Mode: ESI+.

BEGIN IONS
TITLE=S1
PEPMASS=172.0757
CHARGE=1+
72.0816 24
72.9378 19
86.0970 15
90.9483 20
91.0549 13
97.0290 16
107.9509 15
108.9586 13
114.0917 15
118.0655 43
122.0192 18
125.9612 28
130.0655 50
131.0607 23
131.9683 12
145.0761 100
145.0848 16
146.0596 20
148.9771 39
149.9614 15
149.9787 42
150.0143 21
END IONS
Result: Mass differences fit C2H2O to 130.0655. Best ion formula, uncertain: C11H10NO+. Possibly formed in the source. Much of the strong signal is not assigned to this ion. Eluted at 440 s.

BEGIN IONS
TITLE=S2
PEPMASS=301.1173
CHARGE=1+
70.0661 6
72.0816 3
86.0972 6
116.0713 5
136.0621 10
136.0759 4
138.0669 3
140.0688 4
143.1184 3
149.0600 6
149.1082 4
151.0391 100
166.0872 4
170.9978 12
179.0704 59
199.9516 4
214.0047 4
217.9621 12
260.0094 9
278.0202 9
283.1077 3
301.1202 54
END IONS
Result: Small ions: 136.0621 C5H6N5+. Candidate ion formulas, none certain: C16H17N2O4+ 0.46. Eluted at 438 s.

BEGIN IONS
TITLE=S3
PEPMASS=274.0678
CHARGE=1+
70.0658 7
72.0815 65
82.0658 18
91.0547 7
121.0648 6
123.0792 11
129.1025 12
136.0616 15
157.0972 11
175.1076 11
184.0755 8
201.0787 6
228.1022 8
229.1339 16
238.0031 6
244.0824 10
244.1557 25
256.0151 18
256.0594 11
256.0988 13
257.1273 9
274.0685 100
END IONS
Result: Small ions: 136.0616 C5H6N5+, 121.0648 C8H9O+, 91.0547 C7H7+. Eluted at 439 s.

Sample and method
MS platform: Q Exactive
This injection: run type: medium control; medium: YMS; extract: methanol
Study: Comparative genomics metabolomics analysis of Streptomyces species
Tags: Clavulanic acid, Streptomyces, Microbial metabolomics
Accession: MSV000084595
